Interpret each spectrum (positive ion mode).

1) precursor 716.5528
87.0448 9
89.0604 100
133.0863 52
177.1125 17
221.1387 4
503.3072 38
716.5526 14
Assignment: Ion C36H78NO12+, likely [M+NH4]+ of C36H74O12; structure open. Likely class: Organooxygen compounds. Retention 2.0 min.
Candidates for C36H74O12 [M+NH4]+, with the chance of each: 0.46 CCCCCCCCCCCCCCOCCOCCOCCOCCOCCOCCOCCOCCOCCOCCOCCO | 0.54 something else
Assigned peaks: 87.0448 = C4H7O2+ | 89.0604 = C4H9O2+ | 133.0863 = C6H13O3+ | 177.1125 = C8H17O4+ | 221.1387 = C10H21O5+ | 503.3072 = C22H47O12+ | 716.5526 = C36H78NO12+ (precursor)

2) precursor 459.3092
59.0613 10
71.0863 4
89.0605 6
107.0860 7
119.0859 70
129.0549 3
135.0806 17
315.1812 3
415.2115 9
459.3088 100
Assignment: Ion C23H48KO6+, likely [M+K]+ of C23H48O6; structure open. This ion alone may not settle the call. Retention 2.0 min.
Assigned peaks: 71.0863 = C5H11+ | 107.0860 = C8H11+ | 119.0859 = C9H11+ | 129.0549 = C6H9O3+ | 135.0806 = C9H11O+ | 459.3088 = C23H48KO6+ (precursor)

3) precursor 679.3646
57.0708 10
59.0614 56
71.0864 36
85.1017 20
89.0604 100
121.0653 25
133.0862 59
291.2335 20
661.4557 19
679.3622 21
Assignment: Fragments with one fitting formula: 121.0653 C8H9O+, 89.0604 C4H9O2+, 85.1017 C6H13+, 71.0864 C5H11+, 57.0708 C4H9+. Retention 2.0 min.

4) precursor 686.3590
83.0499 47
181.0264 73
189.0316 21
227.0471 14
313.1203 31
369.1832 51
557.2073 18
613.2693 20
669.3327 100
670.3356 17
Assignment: Ion C34H58NO9P2+, likely [M+NH4]+ of C34H54O9P2; structure open. Retention 2.0 min.
Assigned peaks: 83.0499 = C5H7O+ | 181.0264 = C5H10O5P+ | 189.0316 = C7H10O4P+ | 227.0471 = C10H12O4P+ | 369.1832 = C19H30O5P+ | 557.2073 = C26H39O9P2+ | 669.3327 = C34H55O9P2+ (loss of NH3)

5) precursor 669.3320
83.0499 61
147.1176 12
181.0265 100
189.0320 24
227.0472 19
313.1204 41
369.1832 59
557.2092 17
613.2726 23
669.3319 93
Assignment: Ion C34H55O9P2+, likely [M+H]+ of C34H54O9P2; structure open. Retention 2.1 min.
Candidates for C34H54O9P2 [M+H]+, with the chance of each: 0.19 COP(=O)(OCC1(CO)COP(=O)(Oc2ccc(C(C)(C)C)cc2C(C)(C)C)OC1)Oc1ccc(C(C)(C)C)cc1C(C)(C)C (in silico) | 0.81 something else
Assigned peaks: 83.0499 = C5H7O+ | 147.1176 = C11H15+ | 181.0265 = C5H10O5P+ | 189.0320 = C7H10O4P+ | 227.0472 = C10H12O4P+ | 313.1204 = C15H22O5P+ | 369.1832 = C19H30O5P+ | 557.2092 = C26H39O9P2+ | 613.2726 = C30H47O9P2+ (loss of C4H8) | 669.3319 = C34H55O9P2+ (precursor)

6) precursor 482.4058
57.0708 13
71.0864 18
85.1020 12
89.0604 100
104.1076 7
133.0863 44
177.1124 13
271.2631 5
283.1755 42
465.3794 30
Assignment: Ion C25H56NO7+, likely [M+NH4]+ of C25H52O7; structure open. Likely class: Organooxygen compounds. Retention 2.1 min.
Candidates for C25H52O7 [M+NH4]+, with the chance of each: 0.28 CCCCCCCCCCCCCOCCOCCOCCOCCOCCOCCO | 0.06 CCCCCCCCCCCC(C)OCCOCCOCCOCCOCCOCCO (in silico) | 0.66 something else
Assigned peaks: 57.0708 = C4H9+ | 71.0864 = C5H11+ | 85.1020 = C6H13+ | 465.3794 = C25H53O7+ (loss of NH3)

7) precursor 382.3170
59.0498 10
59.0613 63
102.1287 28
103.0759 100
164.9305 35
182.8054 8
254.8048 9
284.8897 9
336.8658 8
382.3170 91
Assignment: Fragments with one fitting formula: 103.0759 C5H11O2+, 102.1287 C6H16N+, 59.0613 C2H7N2+, 59.0498 C3H7O+. Retention 2.1 min.

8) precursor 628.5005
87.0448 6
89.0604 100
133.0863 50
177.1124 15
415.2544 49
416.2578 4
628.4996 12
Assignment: Ion C32H70NO10+, likely [M+NH4]+ of C32H66O10; structure open. Likely class: Organooxygen compounds. Retention 2.1 min.
Candidates for C32H66O10 [M+NH4]+, with the chance of each: 0.29 CCCCCCCCCCCCCCOCCOCCOCCOCCOCCOCCOCCOCCOCCO | 0.04 CCCCCCCCCCCCC(C)OCCOCCOCCOCCOCCOCCOCCOCCOCCO (in silico) | 0.67 something else
Assigned peaks: 87.0448 = C4H7O2+ | 89.0604 = C4H9O2+ | 133.0863 = C6H13O3+ | 177.1124 = C8H17O4+ | 628.4996 = C32H70NO10+ (precursor)

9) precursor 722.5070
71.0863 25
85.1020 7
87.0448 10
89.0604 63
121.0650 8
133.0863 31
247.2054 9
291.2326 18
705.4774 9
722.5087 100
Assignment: Tentatively CCCCCCCCCc1ccc(OCCOCCOCCOCCOCCOCCOCCOCCOCCOCCOCCO)cc1 or a related isomer (C37H68O12, [M+NH4]+). Retention 2.1 min.
Candidates for C37H68O12 [M+NH4]+, with the chance of each: 0.37 CCCCCCCCCc1ccc(OCCOCCOCCOCCOCCOCCOCCOCCOCCOCCOCCO)cc1 | 0.11 CCCCCCC(C)(C)c1ccc(OCCOCCOCCOCCOCCOCCOCCOCCOCCOCCOCCO)cc1 | 0.06 CCC(C)CCC(CC)c1ccc(OCCOCCOCCOCCOCCOCCOCCOCCOCCOCCOCCO)cc1 | 0.46 something else
Assigned peaks: 71.0863 = C5H11+ | 85.1020 = C6H13+ | 87.0448 = C4H7O2+ | 89.0604 = C4H9O2+ | 121.0650 = C8H9O+ | 133.0863 = C6H13O3+ | 291.2326 = C19H31O2+ | 722.5087 = C37H72NO12+ (precursor)

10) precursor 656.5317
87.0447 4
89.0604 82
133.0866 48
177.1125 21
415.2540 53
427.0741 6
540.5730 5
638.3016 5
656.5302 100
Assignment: Fragments with one fitting formula: 133.0866 C6H13O3+, 89.0604 C4H9O2+. Retention 2.1 min.

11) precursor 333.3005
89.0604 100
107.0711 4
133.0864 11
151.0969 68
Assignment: Tentatively 2-[2-(2-tridecoxyethoxy)ethoxy]ethanol, CCCCCCCCCCCCCOCCOCCOCCO or a related isomer (C19H40O4, [M+H]+). Likely class: Organooxygen compounds. Retention 2.1 min.
Candidates for C19H40O4 [M+H]+, with the chance of each: 0.70 2-[2-(2-tridecoxyethoxy)ethoxy]ethanol, CCCCCCCCCCCCCOCCOCCOCCO | 0.30 something else
Assigned peaks: 107.0711 = C4H11O3+ | 151.0969 = C6H15O4+

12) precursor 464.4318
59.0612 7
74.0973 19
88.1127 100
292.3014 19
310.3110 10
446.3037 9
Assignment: Fragments with one fitting formula: 88.1127 C5H14N+, 74.0973 C4H12N+, 59.0612 C2H7N2+. Retention 2.1 min.

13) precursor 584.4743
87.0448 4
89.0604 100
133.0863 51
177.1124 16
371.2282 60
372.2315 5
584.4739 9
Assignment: Tentatively CCCCCCCCCCCCCCOCCOCCOCCOCCOCCOCCOCCOCCO or a related isomer (C30H62O9, [M+NH4]+). Likely class: Organooxygen compounds. Retention 2.2 min.
Candidates for C30H62O9 [M+NH4]+, with the chance of each: 0.60 CCCCCCCCCCCCCCOCCOCCOCCOCCOCCOCCOCCOCCO | 0.40 something else
Assigned peaks: 87.0448 = C4H7O2+ | 89.0604 = C4H9O2+ | 133.0863 = C6H13O3+ | 177.1124 = C8H17O4+ | 371.2282 = C16H35O9+ | 584.4739 = C30H66NO9+ (precursor)

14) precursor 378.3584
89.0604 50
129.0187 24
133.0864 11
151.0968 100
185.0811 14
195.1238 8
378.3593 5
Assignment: Best ion formula, uncertain: C21H48NO4+. Retention 2.2 min.
Candidates for C21H44O4 [M+NH4]+, with the chance of each: 0.47 2-[2-(2-pentadecoxyethoxy)ethoxy]ethanol, CCCCCCCCCCCCCCCOCCOCCOCCO | 0.53 something else
Assigned peaks: 151.0968 = C6H15O4+ | 378.3593 = C21H48NO4+ (precursor)

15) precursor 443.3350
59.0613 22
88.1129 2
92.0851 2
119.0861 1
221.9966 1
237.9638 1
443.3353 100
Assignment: The ion is C23H48NaO6+. This ion alone may not settle the call. Retention 2.2 min.

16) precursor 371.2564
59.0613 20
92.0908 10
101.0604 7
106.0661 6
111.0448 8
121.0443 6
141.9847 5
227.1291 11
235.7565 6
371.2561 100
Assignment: The ion is C19H40KO4+. This ion alone may not settle the call. Retention 2.2 min.

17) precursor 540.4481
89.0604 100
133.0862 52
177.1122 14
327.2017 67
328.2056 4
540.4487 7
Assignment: Tentatively CCCCCCCCCCCCCCOCCOCCOCCOCCOCCOCCOCCO or a related isomer (C28H58O8, [M+NH4]+). Likely class: Organooxygen compounds. Retention 2.2 min.
Candidates for C28H58O8 [M+NH4]+, with the chance of each: 0.61 CCCCCCCCCCCCCCOCCOCCOCCOCCOCCOCCOCCO | 0.39 something else

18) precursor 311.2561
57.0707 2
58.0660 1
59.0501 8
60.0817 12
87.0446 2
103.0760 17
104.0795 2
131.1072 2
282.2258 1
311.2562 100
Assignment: Fragments with one fitting formula: 131.1072 C7H15O2+, 103.0760 C5H11O2+, 87.0446 C4H7O2+, 60.0817 C3H10N+, 58.0660 C3H8N+, 57.0707 C4H9+. Retention 2.2 min.

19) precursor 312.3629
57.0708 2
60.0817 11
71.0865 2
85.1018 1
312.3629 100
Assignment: [M]+ of C21H46N; probably trimethyl(octadecyl)azanium, CCCCCCCCCCCCCCCCCC[N+](C)(C)C or a near isomer. Retention 2.2 min.
Candidates for C21H46N [M]+, with the chance of each: 0.77 trimethyl(octadecyl)azanium, CCCCCCCCCCCCCCCCCC[N+](C)(C)C | 0.23 something else
Assigned peaks: 57.0708 = C4H9+ | 60.0817 = C3H10N+ | 71.0865 = C5H11+ | 85.1018 = C6H13+ | 312.3629 = C21H46N+ (precursor)

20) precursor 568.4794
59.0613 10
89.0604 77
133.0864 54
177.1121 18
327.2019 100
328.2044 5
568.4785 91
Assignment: Ion C30H66NO8+, likely [M+NH4]+ of C30H62O8; structure open. Retention 2.2 min.
Candidates for C30H62O8 [M+NH4]+, with the chance of each: 0.43 CCCCCCCCCCCCCCCCOCCOCCOCCOCCOCCOCCOCCO | 0.04 CCCCCCCCC(CCCCCC)COCCOCCOCCOCCOCCOCCOCCO | 0.53 something else
Assigned peaks: 327.2019 = C14H31O8+ | 568.4785 = C30H66NO8+ (precursor)

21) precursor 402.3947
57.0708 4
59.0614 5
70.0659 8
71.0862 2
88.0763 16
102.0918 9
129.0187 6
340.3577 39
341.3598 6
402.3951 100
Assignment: The ion is C24H52NO3+. Retention 2.2 min.

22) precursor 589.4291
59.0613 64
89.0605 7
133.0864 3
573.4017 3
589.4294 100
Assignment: Best ion formula, uncertain: C30H62NaO9+. This ion alone may not settle the call. Retention 2.2 min.

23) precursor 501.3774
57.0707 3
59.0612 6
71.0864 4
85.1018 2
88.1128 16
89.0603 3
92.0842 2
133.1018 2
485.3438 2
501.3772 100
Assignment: Best ion formula, uncertain: C26H54NaO7+. This ion alone may not settle the call. Retention 2.3 min.

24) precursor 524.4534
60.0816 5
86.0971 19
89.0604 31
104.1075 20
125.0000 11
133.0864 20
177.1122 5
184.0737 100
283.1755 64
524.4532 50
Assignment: Fragments with one fitting formula: 133.0864 C6H13O3+, 104.1075 C5H14NO+, 89.0604 C4H9O2+, 86.0971 C5H12N+. Retention 2.3 min.

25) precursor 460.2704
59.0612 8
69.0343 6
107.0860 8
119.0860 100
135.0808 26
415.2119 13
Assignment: Fragments with one fitting formula: 135.0808 C9H11O+, 119.0860 C9H11+, 107.0860 C8H11+, 69.0343 C4H5O+, 59.0612 C2H7N2+. Retention 2.3 min.

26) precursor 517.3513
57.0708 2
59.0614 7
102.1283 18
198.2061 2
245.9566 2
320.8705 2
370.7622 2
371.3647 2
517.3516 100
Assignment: Best ion formula, uncertain: C26H54KO7+. This ion alone may not settle the call. Retention 2.3 min.

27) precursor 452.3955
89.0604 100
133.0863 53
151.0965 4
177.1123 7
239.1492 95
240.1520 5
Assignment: [M+NH4]+ of C24H50O6; probably CCCCCCCCCCCCCCOCCOCCOCCOCCOCCO or a near isomer. Retention 2.3 min.
Candidates for C24H50O6 [M+NH4]+, with the chance of each: 0.75 CCCCCCCCCCCCCCOCCOCCOCCOCCOCCO | 0.25 something else
Assigned peaks: 151.0965 = C6H15O4+

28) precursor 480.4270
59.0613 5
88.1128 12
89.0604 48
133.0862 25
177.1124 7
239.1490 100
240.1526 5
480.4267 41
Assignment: Best ion formula, uncertain: C26H58NO6+. Retention 2.3 min.

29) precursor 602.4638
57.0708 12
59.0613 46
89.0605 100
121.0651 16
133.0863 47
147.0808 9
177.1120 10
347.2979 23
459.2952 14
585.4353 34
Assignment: Fragments with one fitting formula: 133.0863 C6H13O3+, 121.0651 C8H9O+, 89.0605 C4H9O2+, 59.0613 C2H7N2+, 57.0708 C4H9+. Retention 2.3 min.

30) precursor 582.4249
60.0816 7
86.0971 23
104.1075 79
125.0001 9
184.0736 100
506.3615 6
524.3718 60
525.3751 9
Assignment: Fragments with one fitting formula: 104.1075 C5H14NO+, 86.0971 C5H12N+, 60.0816 C3H10N+. Retention 2.4 min.

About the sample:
Sample origin: Homo sapiens
This injection: method: positive mode (ESI+); extract: chloroform/methanol (2:1); material: plasma
Title: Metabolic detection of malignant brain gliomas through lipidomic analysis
